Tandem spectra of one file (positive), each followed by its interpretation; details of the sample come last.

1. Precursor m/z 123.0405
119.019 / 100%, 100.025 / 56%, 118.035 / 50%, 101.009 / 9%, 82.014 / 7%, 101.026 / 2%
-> Probably not a sample metabolite as such: magnesium adduct ion, MgC4H7N2O+. (p = 0.82). Energy setting: 27.5.

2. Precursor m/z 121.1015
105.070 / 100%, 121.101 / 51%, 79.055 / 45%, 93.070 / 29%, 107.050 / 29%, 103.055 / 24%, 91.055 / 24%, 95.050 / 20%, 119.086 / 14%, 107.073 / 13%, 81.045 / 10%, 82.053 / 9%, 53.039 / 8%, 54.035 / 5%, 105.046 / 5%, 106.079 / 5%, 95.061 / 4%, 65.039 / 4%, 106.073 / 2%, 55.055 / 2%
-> Best ion formula, uncertain: C9H13+. (p = 0.81). Energy setting: 27.5.
Chance of each structure: 2,6-dimethylhept-5-en-3-yn-2-ol, CC(C)=CC#CC(C)(C)O as [M+H-H2O]+ (9%); 1,2,4-Trimethylbenzene, Cc1ccc(C)c(C)c1 as [M+H]+ (5%); 2-methylocta-3,5,7-trien-2-ol, C=CC=CC=CC(C)(C)O as [M+H-H2O]+ (3%); not listed (83%)
Peaks: m/z 53.039 C4H5+ (loss of C5H8); m/z 79.055 C6H7+ (loss of C3H6); m/z 91.055 C7H7+ (loss of C2H6); m/z 93.070 C7H9+ (loss of C2H4); m/z 105.070 C8H9+ (loss of CH4); m/z 121.101 C9H13+ precursor

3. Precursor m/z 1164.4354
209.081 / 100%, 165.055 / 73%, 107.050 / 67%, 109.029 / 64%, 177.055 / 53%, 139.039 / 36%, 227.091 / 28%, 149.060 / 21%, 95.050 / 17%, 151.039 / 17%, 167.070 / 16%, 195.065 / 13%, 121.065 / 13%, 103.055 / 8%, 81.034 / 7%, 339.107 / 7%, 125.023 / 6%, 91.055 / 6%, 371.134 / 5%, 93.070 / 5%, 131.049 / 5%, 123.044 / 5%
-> By mass alone: 151.039 C8H7O3+, 139.039 C7H7O3+, 125.023 C6H5O3+, 121.065 C8H9O+, 109.029 C6H5O2+, 107.050 C7H7O+, 103.055 C8H7+, 95.050 C6H7O+, 91.055 C7H7+, 81.034 C5H5O+. Energy setting: 27.5.

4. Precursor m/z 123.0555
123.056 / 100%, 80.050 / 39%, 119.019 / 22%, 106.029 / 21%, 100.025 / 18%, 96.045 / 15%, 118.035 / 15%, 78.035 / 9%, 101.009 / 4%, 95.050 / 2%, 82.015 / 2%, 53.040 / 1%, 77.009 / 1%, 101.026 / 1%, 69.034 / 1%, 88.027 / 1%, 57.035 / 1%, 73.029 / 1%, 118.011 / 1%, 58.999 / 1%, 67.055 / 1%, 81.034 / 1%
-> [M+H]+ of C6H6N2O, probably Nicotinamide, NC(=O)c1cccnc1. (p = 0.87). Energy setting: 27.5.
Chance of each structure for C6H6N2O [M+H]+: Nicotinamide, NC(=O)c1cccnc1 (87%); 4H-pyridine-4-carboxamide, NC(=O)C1C=C=NC=C1 (5%); not listed (8%)
Peaks: m/z 78.035 C5H4N+ (loss of CH3NO); m/z 80.050 C5H6N+ (loss of HNCO); m/z 96.045 C5H6NO+ (loss of HCN); m/z 106.029 C6H4NO+ (loss of NH3); m/z 123.056 C6H7N2O+ precursor

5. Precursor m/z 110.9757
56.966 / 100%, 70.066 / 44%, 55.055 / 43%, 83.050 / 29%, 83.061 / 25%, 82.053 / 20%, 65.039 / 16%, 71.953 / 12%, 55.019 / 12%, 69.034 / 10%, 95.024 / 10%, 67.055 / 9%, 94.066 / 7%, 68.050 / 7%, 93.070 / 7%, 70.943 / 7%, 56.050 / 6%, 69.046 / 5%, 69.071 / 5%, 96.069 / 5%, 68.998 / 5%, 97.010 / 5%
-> No confident match or formula. Energy setting: 27.5.

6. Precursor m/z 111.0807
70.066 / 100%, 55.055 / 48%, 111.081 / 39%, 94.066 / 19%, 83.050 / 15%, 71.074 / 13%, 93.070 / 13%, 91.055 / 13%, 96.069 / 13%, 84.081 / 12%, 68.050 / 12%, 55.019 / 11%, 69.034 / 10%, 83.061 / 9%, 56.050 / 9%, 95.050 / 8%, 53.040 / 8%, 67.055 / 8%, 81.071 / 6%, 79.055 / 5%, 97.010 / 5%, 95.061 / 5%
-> Mass differences fit H2O to 93.070, C2H4 to 83.050, C3H6 to 69.034, C4H8 to 55.019. By mass alone: 95.050 C6H7O+, 93.070 C7H9+, 83.061 C4H7N2+, 83.050 C5H7O+. Energy setting: 27.5.

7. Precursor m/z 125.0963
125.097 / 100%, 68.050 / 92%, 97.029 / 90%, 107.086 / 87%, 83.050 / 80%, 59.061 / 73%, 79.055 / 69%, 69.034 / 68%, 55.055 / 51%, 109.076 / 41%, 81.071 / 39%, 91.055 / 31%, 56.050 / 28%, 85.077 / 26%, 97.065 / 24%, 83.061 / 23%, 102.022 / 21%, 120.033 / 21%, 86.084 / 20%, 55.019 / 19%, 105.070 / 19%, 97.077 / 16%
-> Mass differences fit H2O to 107.086, C3H6 to 83.050, C2H6O to 79.055, C4H8 to 69.034. By mass alone: 109.076 C6H9N2+, 107.086 C8H11+, 97.077 C5H9N2+, 97.065 C6H9O+, 85.077 C4H9N2+, 83.061 C4H7N2+, 83.050 C5H7O+. Energy setting: 27.5.

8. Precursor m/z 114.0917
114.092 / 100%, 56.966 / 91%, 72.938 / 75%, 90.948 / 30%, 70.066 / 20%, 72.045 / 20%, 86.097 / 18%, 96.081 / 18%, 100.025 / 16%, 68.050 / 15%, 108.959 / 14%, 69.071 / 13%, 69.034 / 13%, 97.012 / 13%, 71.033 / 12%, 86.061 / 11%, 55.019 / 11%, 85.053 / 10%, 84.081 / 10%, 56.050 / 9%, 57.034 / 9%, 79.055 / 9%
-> Best ion formula, uncertain: C6H12NO+. Energy setting: 27.5.

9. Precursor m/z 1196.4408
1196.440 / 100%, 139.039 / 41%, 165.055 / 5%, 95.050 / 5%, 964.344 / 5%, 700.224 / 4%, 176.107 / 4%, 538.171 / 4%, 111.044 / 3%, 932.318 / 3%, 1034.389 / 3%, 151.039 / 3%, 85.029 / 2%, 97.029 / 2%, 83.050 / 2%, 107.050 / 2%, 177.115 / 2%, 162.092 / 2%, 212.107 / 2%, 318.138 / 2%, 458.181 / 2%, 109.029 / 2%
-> By mass alone: 139.039 C7H7O3+, 111.044 C6H7O2+, 97.029 C5H5O2+, 95.050 C6H7O+. Energy setting: 27.5.

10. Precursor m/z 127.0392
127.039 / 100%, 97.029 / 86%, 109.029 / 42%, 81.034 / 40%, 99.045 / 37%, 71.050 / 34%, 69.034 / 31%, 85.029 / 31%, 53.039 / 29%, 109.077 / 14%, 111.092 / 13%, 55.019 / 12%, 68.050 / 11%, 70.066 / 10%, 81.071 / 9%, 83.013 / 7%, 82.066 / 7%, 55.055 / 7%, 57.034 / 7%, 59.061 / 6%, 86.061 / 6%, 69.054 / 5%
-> Mass differences fit H2O to 109.029, CO to 99.045, CH2O to 97.029, CH2O2 to 81.034. By mass alone: 109.029 C6H5O2+, 99.045 C5H7O2+, 97.029 C5H5O2+, 85.029 C4H5O2+, 83.013 C4H3O2+, 81.034 C5H5O+. Energy setting: 27.5.

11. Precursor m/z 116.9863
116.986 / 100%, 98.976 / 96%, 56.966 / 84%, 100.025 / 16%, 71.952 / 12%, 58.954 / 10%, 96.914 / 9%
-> Likely inorganic or metal-containing ion. (p = 0.80). Energy setting: 27.5.

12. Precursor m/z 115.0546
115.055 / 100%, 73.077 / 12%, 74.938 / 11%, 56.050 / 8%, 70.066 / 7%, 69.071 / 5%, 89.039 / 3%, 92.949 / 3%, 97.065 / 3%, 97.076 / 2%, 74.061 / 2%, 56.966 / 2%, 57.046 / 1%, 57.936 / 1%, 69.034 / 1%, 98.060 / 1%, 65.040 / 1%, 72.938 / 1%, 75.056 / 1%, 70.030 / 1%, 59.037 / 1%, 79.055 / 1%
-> By mass alone: 89.039 C7H5+. Energy setting: 27.5.

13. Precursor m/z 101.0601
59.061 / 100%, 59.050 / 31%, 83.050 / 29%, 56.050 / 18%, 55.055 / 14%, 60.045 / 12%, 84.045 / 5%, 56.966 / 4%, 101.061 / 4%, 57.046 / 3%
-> [M+H]+ of C5H8O2; best candidate, uncertain: 5-valerolactone, O=C1CCCCO1. Much of the strong signal is not assigned to this ion. Energy setting: 27.5.

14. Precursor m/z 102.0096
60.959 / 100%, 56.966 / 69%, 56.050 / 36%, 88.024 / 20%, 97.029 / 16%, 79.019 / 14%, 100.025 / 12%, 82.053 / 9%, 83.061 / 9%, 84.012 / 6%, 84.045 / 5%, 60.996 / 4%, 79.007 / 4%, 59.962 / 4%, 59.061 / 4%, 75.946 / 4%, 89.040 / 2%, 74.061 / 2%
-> Unassigned. Energy setting: 27.5.

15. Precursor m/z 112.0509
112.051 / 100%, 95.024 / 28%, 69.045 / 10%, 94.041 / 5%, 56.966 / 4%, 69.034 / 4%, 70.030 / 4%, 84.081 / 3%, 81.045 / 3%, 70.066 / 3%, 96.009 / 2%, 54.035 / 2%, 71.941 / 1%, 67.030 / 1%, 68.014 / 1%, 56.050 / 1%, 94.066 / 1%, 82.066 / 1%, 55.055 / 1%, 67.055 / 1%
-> [M+H]+ of C4H5N3O; best candidate, uncertain: Cytosine, N=c1ccnc(O)[nH]1. (p = 0.57). Energy setting: 27.5.
Chance of each structure for C4H5N3O [M+H]+: Cytosine, N=c1ccnc(O)[nH]1 (57%); 1-hydroxypyrimidin-4-imine, N=c1ccn(O)cn1 (5%); not listed (38%)
Peaks: m/z 54.035 C3H4N+ (loss of CH2N2O); m/z 69.045 C3H5N2+ (loss of HNCO); m/z 70.030 C3H4NO+ (loss of CH2N2); m/z 94.041 C4H4N3+ (loss of H2O); m/z 95.024 C4H3N2O+ (loss of NH3); m/z 112.051 C4H6N3O+ precursor

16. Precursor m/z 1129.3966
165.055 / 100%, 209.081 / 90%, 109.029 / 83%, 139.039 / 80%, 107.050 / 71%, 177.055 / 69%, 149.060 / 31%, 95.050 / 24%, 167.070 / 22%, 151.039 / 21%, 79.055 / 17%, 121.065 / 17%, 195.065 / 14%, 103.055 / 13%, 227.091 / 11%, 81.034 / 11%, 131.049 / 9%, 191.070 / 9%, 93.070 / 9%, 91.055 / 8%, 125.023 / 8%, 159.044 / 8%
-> By mass alone: 151.039 C8H7O3+, 139.039 C7H7O3+, 125.023 C6H5O3+, 121.065 C8H9O+, 109.029 C6H5O2+, 107.050 C7H7O+, 103.055 C8H7+, 95.050 C6H7O+, 93.070 C7H9+, 91.055 C7H7+, 81.034 C5H5O+, 79.055 C6H7+. Energy setting: 27.5.

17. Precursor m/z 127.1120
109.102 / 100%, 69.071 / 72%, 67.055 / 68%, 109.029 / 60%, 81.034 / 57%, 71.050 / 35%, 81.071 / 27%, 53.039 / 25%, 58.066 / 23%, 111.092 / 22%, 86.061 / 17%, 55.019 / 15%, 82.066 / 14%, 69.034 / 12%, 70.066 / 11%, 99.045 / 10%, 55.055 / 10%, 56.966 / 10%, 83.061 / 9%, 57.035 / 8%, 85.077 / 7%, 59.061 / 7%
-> Mass differences fit H2O to 109.102, C2H6O to 81.071, C4H8 to 71.050. By mass alone: 111.092 C6H11N2+, 109.102 C8H13+, 85.077 C4H9N2+, 83.061 C4H7N2+, 82.066 C5H8N+. Energy setting: 27.5.

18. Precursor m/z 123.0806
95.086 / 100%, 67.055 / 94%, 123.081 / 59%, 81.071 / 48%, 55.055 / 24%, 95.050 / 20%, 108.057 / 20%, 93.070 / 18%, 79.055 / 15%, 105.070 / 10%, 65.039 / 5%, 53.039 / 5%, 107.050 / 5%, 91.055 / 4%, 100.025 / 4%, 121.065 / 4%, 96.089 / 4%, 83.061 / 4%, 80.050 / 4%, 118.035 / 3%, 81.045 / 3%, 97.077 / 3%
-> Likely formula C8H10O ([M+H]+, ion C8H11O+). (p = 0.73). Energy setting: 27.5.
Peaks: m/z 53.039 C4H5+ (loss of C4H6O); m/z 55.055 C4H7+ (loss of C4H4O); m/z 65.039 C5H5+ (loss of C3H6O); m/z 67.055 C5H7+ (loss of C3H4O); m/z 79.055 C6H7+ (loss of C2H4O); m/z 81.071 C6H9+ (loss of C2H2O); m/z 91.055 C7H7+ (loss of CH4O); m/z 93.070 C7H9+ (loss of CH2O); m/z 95.050 C6H7O+ (loss of C2H4); m/z 95.086 C7H11+ (loss of CO); m/z 105.070 C8H9+ (loss of H2O); m/z 107.050 C7H7O+ (loss of CH4); m/z 108.057 C7H8O+•; m/z 123.081 C8H11O+ precursor

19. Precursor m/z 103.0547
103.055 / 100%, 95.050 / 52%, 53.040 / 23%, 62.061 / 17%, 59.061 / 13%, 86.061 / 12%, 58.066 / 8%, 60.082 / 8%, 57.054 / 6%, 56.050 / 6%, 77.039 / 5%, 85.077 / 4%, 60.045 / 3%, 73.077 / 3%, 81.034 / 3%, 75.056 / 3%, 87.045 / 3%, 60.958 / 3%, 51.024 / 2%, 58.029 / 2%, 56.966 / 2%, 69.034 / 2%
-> Unassigned. Energy setting: 27.5.

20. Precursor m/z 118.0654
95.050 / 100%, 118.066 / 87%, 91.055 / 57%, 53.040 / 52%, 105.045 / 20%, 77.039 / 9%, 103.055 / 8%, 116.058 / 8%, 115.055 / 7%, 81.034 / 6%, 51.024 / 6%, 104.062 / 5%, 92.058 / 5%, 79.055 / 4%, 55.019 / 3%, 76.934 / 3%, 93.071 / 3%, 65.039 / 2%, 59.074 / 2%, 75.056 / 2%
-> Best ion formula, uncertain: C8H8N+. Energy setting: 27.5.

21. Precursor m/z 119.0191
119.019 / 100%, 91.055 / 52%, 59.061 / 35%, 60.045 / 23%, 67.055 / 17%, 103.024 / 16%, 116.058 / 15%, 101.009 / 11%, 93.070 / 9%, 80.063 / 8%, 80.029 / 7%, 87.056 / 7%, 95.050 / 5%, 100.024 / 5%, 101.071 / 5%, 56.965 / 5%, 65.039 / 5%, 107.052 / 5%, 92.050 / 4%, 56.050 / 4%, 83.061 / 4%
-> Mass differences fit H2O to 101.009. Energy setting: 27.5.

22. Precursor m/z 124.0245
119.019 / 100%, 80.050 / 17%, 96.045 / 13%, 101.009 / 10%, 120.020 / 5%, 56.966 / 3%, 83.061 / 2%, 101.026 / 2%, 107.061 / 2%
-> Probably not a sample metabolite as such: magnesium adduct ion, MgC4H6NO2+. (p = 0.91). Energy setting: 27.5.

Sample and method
Source given for the study: Hydrangea macrophylla
Acquired on: Q Exactive
Project: Reference metabolome of Hydrangea macrophylla, several tissues, redundant spectra removed
